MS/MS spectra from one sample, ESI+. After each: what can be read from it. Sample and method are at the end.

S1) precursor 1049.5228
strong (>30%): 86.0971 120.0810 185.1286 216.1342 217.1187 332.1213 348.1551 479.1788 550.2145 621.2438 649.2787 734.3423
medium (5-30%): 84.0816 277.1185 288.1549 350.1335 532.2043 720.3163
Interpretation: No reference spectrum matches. No confident formula. By mass alone: 86.0971 C5H12N+, 84.0816 C5H10N+. Commonly read as 86.0971 (leucine or isoleucine immonium), 84.0816 (lysine or pipecolate immonium), though other structures fit. Elutes at 7.5 min.

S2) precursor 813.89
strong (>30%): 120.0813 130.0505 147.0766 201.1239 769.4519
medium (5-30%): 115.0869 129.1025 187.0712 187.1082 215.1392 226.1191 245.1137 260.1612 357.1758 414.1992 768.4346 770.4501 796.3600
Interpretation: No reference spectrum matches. No confident formula. By mass alone: 147.0766 C5H11N2O3+, 130.0505 C5H8NO3+, 129.1025 C6H13N2O+, 115.0869 C5H11N2O+. Elutes at 7.5 min.

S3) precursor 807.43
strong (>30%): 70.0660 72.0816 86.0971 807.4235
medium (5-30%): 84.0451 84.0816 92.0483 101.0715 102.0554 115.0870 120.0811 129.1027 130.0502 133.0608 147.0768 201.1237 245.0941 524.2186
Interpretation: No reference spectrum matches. No confident formula. By mass alone: 147.0768 C5H11N2O3+, 130.0502 C5H8NO3+, 129.1027 C6H13N2O+, 115.0870 C5H11N2O+, 102.0554 C4H8NO2+, 101.0715 C4H9N2O+, 86.0971 C5H12N+, 84.0816 C5H10N+, 84.0451 C4H6NO+, 72.0816 C4H10N+, 70.0660 C4H8N+. Commonly read as 86.0971 (leucine or isoleucine immonium), 70.0660 (proline immonium), though other structures fit. Elutes at 7.5 min.

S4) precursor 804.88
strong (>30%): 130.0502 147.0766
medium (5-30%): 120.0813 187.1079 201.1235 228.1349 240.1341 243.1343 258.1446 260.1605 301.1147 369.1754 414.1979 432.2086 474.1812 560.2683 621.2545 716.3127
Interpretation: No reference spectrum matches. No confident formula. By mass alone: 147.0766 C5H11N2O3+, 130.0502 C5H8NO3+. Elutes at 7.5 min.

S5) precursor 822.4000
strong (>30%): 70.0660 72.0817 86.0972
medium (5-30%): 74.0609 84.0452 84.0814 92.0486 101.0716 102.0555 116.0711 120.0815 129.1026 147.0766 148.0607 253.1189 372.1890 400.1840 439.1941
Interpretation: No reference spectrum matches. No confident formula. By mass alone: 147.0766 C5H11N2O3+, 129.1026 C6H13N2O+, 116.0711 C5H10NO2+, 102.0555 C4H8NO2+, 101.0716 C4H9N2O+, 86.0972 C5H12N+, 84.0814 C5H10N+, 84.0452 C4H6NO+, 74.0609 C3H8NO+, 72.0817 C4H10N+, 70.0660 C4H8N+. Commonly read as 86.0972 (leucine or isoleucine immonium), 84.0814 (lysine or pipecolate immonium), 70.0660 (proline immonium), though other structures fit. Elutes at 7.5 min.

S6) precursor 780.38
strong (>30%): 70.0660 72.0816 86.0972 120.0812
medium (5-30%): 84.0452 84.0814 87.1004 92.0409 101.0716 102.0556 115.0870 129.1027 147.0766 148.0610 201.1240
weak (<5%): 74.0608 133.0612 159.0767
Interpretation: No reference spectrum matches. No confident formula. By mass alone: 148.0610 C5H10NO4+, 147.0766 C5H11N2O3+, 129.1027 C6H13N2O+, 115.0870 C5H11N2O+, 102.0556 C4H8NO2+, 101.0716 C4H9N2O+, 86.0972 C5H12N+, 84.0814 C5H10N+, 84.0452 C4H6NO+, 72.0816 C4H10N+, 70.0660 C4H8N+. Commonly read as 86.0972 (leucine or isoleucine immonium), 70.0660 (proline immonium), though other structures fit. Elutes at 7.5 min.

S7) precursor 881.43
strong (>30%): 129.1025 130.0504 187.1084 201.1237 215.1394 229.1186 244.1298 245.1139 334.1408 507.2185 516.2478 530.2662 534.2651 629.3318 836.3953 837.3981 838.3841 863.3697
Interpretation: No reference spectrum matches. No confident formula. By mass alone: 130.0504 C5H8NO3+, 129.1025 C6H13N2O+. Elutes at 7.5 min.

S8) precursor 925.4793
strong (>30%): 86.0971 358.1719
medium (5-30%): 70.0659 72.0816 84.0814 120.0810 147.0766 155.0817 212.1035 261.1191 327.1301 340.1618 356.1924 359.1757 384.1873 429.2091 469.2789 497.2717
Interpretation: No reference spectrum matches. No confident formula. By mass alone: 147.0766 C5H11N2O3+, 86.0971 C5H12N+, 84.0814 C5H10N+, 72.0816 C4H10N+, 70.0659 C4H8N+. Commonly read as 86.0971 (leucine or isoleucine immonium), 70.0659 (proline immonium), though other structures fit. Elutes at 7.5 min.

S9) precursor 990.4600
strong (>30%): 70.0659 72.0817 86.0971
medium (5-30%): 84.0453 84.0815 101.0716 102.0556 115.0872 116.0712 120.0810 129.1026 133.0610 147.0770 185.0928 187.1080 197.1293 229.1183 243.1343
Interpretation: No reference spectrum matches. No confident formula. By mass alone: 147.0770 C5H11N2O3+, 129.1026 C6H13N2O+, 116.0712 C5H10NO2+, 115.0872 C5H11N2O+, 102.0556 C4H8NO2+, 101.0716 C4H9N2O+, 86.0971 C5H12N+, 84.0815 C5H10N+, 84.0453 C4H6NO+, 72.0817 C4H10N+, 70.0659 C4H8N+. Commonly read as 86.0971 (leucine or isoleucine immonium), 84.0815 (lysine or pipecolate immonium), 84.0453 (glutamate or glutamine fragment), though other structures fit. Elutes at 7.5 min.

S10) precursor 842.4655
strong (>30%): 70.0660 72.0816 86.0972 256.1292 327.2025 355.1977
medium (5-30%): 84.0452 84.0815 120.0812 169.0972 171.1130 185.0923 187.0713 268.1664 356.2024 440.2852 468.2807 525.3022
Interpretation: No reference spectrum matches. No confident formula. By mass alone: 86.0972 C5H12N+, 84.0815 C5H10N+, 84.0452 C4H6NO+, 72.0816 C4H10N+, 70.0660 C4H8N+. Commonly read as 86.0972 (leucine or isoleucine immonium), 70.0660 (proline immonium), though other structures fit. Elutes at 7.5 min.

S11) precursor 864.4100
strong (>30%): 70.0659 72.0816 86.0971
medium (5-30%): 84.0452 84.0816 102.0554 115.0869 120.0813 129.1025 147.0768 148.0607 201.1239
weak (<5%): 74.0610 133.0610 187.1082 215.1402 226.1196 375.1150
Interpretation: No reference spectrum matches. No confident formula. By mass alone: 147.0768 C5H11N2O3+, 129.1025 C6H13N2O+, 115.0869 C5H11N2O+, 102.0554 C4H8NO2+, 86.0971 C5H12N+, 84.0816 C5H10N+, 84.0452 C4H6NO+, 72.0816 C4H10N+, 70.0659 C4H8N+. Commonly read as 86.0971 (leucine or isoleucine immonium), 84.0816 (lysine or pipecolate immonium), 70.0659 (proline immonium), though other structures fit. Elutes at 7.5 min.

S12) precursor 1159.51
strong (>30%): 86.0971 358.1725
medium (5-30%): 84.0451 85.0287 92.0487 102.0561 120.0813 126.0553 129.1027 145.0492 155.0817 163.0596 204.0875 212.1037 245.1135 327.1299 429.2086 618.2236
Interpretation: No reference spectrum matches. No confident formula. By mass alone: 129.1027 C6H13N2O+, 126.0553 C6H8NO2+, 86.0971 C5H12N+, 85.0287 C4H5O2+, 84.0451 C4H6NO+. Commonly read as 86.0971 (leucine or isoleucine immonium), though other structures fit. Elutes at 7.5 min.

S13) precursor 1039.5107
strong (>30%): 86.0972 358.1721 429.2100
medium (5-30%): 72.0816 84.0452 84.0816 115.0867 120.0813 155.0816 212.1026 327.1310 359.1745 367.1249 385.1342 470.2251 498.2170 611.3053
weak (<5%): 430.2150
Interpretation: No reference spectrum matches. No confident formula. By mass alone: 115.0867 C5H11N2O+, 86.0972 C5H12N+, 84.0816 C5H10N+, 84.0452 C4H6NO+, 72.0816 C4H10N+. Commonly read as 86.0972 (leucine or isoleucine immonium), though other structures fit. Elutes at 7.5 min.

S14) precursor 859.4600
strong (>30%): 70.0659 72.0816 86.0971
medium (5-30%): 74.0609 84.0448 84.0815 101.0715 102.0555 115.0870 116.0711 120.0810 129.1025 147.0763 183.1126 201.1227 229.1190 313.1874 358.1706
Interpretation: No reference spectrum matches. No confident formula. By mass alone: 147.0763 C5H11N2O3+, 129.1025 C6H13N2O+, 116.0711 C5H10NO2+, 115.0870 C5H11N2O+, 102.0555 C4H8NO2+, 101.0715 C4H9N2O+, 86.0971 C5H12N+, 84.0815 C5H10N+, 84.0448 C4H6NO+, 74.0609 C3H8NO+, 72.0816 C4H10N+, 70.0659 C4H8N+. Commonly read as 86.0971 (leucine or isoleucine immonium), 84.0448 (glutamate or glutamine fragment), 70.0659 (proline immonium), though other structures fit. Elutes at 7.5 min.

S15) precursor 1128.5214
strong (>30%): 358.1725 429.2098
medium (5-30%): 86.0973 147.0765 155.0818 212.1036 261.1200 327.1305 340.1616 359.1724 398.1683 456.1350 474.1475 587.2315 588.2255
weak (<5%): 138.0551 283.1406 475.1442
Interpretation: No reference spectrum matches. No confident formula. By mass alone: 155.0818 C7H11N2O2+, 147.0765 C5H11N2O3+, 86.0973 C5H12N+. Elutes at 7.5 min.

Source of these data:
Organism or sample type: Nostoc punctiforme
Instrument: Q Exactive
Study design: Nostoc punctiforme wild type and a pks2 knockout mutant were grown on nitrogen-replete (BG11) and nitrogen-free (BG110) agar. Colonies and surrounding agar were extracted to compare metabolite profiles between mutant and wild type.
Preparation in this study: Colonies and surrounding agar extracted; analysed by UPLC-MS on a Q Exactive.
Sample: genotype: wild type; strain: ATCC 29133 (PCC 73102)
Project: Nostoc punctiforme ATCC 29133
